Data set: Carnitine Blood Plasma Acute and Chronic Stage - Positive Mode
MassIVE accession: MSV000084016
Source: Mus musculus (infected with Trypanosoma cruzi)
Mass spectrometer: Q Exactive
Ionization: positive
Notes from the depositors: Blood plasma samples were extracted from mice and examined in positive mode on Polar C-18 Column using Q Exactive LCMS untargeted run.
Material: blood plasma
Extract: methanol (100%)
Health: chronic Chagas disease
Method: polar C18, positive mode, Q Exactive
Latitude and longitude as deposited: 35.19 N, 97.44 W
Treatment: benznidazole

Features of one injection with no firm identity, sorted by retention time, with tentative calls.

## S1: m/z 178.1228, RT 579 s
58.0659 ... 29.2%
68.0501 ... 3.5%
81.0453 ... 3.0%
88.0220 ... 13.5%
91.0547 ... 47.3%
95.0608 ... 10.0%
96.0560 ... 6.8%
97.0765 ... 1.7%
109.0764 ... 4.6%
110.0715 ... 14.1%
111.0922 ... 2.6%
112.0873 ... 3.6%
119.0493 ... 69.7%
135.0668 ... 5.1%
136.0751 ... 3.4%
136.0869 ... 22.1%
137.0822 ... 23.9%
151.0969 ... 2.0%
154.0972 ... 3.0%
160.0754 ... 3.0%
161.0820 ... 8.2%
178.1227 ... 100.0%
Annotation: Neutral losses: C3H9N to 119.0493. Best ion formula, uncertain: C11H16NO+. This spectrum alone may not be enough to confirm it.
Chance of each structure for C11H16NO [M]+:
- 0.28 trimethyl(phenacyl)azanium, C[N+](C)(C)CC(=O)c1ccccc1
- 0.04 (4-formylphenyl)methyl-trimethylazanium, C[N+](C)(C)Cc1ccc(C=O)cc1
- 0.03 trimethyl-(2-oxo-1-phenylethyl)azanium, C[N+](C)(C)C(C=O)c1ccccc1
- 0.65 something else

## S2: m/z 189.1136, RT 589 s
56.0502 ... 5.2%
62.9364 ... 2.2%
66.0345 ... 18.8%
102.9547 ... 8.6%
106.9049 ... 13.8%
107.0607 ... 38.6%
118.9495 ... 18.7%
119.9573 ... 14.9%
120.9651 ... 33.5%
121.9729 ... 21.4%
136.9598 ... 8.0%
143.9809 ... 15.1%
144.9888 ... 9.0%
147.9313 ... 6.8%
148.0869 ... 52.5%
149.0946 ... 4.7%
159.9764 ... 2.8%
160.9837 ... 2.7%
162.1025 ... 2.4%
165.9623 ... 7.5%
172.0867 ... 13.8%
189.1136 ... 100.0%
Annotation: Neutral losses: NH3 to 172.0867. Ion formula C10H13N4+; adduct and structure open.

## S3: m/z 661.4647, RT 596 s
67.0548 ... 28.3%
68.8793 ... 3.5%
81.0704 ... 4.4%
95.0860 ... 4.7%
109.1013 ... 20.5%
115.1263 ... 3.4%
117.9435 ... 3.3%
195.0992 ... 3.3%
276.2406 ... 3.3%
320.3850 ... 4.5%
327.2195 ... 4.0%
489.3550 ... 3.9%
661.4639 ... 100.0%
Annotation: Main product ions: 489.3550 C28H50NaO5+, 195.0992 C9H16NaO3+, 109.1013 C8H13+, 95.0860 C7H11+, 81.0704 C6H9+, 67.0548 C5H7+. Best ion formula, uncertain: C37H66NaO8+.

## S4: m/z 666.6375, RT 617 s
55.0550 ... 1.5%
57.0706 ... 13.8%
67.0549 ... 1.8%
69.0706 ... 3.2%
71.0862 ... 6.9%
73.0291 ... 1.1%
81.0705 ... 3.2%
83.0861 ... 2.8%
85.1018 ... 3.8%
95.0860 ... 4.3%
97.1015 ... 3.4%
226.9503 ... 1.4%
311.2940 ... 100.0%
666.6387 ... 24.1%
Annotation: Fragments: 311.2940 C20H39O2+, 95.0860 C7H11+, 71.0862 C5H11+, 57.0706 C4H9+. Tentatively dimethylbis[2-(octadecanoyloxy)ethyl]azanium, CCCCCCCCCCCCCCCCCC(=O)OCC[N+](C)(C)CCOC(=O)CCCCCCCCCCCCCCCCC or a related isomer (C42H84NO4, [M]+). Likely class: Fatty Acyls.
Chance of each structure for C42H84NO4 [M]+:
- 0.59 dimethylbis[2-(octadecanoyloxy)ethyl]azanium, CCCCCCCCCCCCCCCCCC(=O)OCC[N+](C)(C)CCOC(=O)CCCCCCCCCCCCCCCCC
- 0.41 something else

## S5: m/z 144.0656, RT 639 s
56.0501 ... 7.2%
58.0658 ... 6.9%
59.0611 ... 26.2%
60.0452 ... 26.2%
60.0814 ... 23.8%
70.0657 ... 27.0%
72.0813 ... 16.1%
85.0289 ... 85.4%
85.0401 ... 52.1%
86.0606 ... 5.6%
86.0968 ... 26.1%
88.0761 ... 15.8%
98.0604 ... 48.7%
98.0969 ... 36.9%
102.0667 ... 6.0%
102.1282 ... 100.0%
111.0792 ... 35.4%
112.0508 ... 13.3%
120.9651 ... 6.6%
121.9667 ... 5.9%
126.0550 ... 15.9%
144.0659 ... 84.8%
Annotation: Neutral losses: H2O to 126.0550, CH2O2 to 98.0604, C2H2O3 to 70.0657. Fragment formulas: 98.0604 C5H8NO+, 85.0289 C4H5O2+. Best ion formula, uncertain: C6H10NO3+.

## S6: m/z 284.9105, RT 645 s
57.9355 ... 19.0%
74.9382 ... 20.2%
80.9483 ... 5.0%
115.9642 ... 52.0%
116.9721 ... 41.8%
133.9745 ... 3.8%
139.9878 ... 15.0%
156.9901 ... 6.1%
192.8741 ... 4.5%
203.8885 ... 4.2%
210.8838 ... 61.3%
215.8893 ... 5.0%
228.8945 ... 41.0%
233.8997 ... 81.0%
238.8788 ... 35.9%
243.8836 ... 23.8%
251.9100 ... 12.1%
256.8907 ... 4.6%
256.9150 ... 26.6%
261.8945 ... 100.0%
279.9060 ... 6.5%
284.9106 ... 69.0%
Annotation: Likely inorganic or metal-containing ion.

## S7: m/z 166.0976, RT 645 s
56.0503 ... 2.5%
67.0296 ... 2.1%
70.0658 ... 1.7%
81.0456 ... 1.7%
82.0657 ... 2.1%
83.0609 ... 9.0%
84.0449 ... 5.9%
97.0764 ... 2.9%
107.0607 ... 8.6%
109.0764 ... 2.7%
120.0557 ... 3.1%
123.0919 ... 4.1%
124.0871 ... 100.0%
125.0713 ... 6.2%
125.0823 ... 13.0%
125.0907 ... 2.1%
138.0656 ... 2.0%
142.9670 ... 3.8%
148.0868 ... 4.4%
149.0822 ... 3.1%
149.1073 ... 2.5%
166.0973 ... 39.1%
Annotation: Neutral losses: C2H2O to 124.0871. Assigned ions: 124.0871 C6H10N3+, 83.0609 C4H7N2+. C8H12N3O+; most likely C8H11N3O as [M+H]+. No structure assigned.
Chance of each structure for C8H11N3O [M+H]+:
- 0.09 N-(2,5-dimethylpyrimidin-4-yl)acetamide, CC(=O)Nc1nc(C)ncc1C (in silico)
- 0.04 CC(=O)Nc1cnc(C)nc1C (in silico)
- 0.04 CC(=O)Nc1nc(C)cnc1C (in silico)
- 0.83 something else

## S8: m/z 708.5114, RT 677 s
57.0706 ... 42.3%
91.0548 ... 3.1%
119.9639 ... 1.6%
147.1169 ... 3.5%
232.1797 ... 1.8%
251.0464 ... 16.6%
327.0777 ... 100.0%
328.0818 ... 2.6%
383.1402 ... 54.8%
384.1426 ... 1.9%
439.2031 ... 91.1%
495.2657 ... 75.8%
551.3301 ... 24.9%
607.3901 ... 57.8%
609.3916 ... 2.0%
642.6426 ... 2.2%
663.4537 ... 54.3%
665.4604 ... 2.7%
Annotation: Neutral losses: C2H7N to 663.4537. By mass alone: 57.0706 C4H9+.

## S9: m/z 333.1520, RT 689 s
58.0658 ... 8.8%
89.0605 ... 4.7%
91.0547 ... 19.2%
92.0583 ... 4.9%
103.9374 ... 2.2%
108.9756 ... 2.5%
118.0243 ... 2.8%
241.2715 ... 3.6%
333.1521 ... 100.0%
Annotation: By mass alone: 91.0547 C7H7+, 89.0605 C4H9O2+, 58.0658 C3H8N+. Commonly read as 91.0547 (benzyl or tropylium), 89.0605 (polyethylene glycol unit), though other structures fit.

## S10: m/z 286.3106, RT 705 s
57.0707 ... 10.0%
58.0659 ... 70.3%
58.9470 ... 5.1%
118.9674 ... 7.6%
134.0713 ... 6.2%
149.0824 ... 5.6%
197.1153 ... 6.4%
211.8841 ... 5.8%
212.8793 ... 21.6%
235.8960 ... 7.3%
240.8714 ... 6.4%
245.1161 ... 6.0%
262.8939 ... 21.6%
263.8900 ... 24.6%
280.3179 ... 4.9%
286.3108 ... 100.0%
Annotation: Assigned ions: 58.0659 C3H8N+, 57.0707 C4H9+. Best ion formula, uncertain: C18H40NO+.

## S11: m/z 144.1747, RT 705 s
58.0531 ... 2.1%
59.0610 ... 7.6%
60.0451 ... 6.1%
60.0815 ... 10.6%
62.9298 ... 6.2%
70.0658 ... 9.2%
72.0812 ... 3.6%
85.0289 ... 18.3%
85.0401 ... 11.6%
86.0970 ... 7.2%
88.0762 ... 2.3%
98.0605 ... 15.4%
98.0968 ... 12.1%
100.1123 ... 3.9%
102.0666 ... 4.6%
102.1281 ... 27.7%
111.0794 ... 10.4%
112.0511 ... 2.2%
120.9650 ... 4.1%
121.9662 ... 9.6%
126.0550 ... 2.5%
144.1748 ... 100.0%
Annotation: Neutral losses: C3H6 to 102.1281. Fragments: 102.1281 C6H16N+, 100.1123 C6H14N+, 86.0970 C5H12N+, 72.0812 C4H10N+, 60.0815 C3H10N+. [M+H]+ of C9H21N; best candidate, uncertain: Tripropylamine, CCCN(CCC)CCC.

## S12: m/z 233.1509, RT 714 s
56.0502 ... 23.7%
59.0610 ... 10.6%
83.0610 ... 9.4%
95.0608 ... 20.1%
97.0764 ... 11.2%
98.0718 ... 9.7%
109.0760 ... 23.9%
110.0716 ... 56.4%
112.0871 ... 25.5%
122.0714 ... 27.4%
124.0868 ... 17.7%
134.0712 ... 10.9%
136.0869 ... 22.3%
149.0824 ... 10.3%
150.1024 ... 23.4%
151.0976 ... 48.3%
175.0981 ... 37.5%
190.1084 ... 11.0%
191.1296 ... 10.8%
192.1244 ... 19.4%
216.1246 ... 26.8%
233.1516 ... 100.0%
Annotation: Neutral losses: NH3 to 216.1246. Ion formula C11H17N6+; adduct and structure open. A better scan would help confirm this.

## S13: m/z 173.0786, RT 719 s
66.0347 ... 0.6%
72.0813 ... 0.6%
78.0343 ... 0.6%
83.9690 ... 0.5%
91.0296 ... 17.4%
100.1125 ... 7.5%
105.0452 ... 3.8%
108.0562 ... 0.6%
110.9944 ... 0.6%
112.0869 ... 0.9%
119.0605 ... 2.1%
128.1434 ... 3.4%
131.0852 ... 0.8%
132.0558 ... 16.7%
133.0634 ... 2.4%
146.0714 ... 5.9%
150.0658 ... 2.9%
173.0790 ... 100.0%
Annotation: By mass alone: 119.0605 C7H7N2+, 112.0869 C5H10N3+, 105.0452 C6H5N2+, 91.0296 C5H3N2+.

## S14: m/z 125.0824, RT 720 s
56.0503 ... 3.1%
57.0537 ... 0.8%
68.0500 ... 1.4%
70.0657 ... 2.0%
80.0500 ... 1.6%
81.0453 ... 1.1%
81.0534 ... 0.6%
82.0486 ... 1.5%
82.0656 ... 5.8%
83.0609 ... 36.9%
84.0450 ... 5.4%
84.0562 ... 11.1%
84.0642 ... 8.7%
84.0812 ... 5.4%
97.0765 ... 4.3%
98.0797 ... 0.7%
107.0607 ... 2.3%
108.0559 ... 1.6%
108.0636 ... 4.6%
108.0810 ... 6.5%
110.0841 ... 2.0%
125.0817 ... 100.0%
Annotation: By mass alone: 83.0609 C4H7N2+, 82.0656 C5H8N+. Tentative formulas, best first: C5H9N4+, score 0.55. The first would be C5H8N4 as [M+H]+.

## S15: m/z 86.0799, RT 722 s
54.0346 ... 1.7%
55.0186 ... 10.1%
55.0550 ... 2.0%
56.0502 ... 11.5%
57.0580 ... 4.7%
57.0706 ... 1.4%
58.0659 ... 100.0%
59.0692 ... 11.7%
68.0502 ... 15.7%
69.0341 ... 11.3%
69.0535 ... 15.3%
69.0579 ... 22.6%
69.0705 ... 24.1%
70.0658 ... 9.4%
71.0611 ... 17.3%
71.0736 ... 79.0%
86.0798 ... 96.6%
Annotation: Neutral losses: NH3 to 69.0535.

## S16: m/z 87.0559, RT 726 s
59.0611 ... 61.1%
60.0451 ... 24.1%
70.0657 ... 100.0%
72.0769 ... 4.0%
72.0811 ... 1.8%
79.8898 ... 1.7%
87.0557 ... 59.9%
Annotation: Neutral losses: HCN to 60.0451, CO to 59.0611. Main product ions: 60.0451 C2H6NO+, 59.0611 C2H7N2+. C3H7N2O+; most likely C3H6N2O as [M+H]+. No structure assigned.

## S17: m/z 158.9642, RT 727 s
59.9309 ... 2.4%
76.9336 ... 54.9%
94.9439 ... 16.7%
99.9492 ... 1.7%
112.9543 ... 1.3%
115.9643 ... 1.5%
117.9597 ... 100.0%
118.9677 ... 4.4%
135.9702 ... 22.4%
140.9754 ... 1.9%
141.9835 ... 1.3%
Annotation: Likely inorganic or metal-containing ion.

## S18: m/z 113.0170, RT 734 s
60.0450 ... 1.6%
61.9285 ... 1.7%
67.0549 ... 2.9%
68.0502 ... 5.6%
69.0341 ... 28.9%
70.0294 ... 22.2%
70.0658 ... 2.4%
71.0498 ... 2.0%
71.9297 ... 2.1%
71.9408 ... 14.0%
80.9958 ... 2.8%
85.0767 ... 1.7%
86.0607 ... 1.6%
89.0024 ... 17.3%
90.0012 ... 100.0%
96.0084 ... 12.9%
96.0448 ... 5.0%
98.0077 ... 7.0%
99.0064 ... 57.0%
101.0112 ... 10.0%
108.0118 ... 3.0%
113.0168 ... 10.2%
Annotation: Not annotated.

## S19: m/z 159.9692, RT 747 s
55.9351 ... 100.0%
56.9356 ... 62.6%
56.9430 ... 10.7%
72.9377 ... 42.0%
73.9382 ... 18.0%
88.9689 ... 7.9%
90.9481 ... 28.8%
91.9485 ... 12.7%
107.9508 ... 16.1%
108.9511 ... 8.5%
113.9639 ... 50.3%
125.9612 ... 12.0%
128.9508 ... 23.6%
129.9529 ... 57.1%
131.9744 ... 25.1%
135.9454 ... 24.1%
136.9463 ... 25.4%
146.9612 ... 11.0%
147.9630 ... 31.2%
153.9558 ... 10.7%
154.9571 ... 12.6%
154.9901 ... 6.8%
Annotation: Likely inorganic or metal-containing ion.
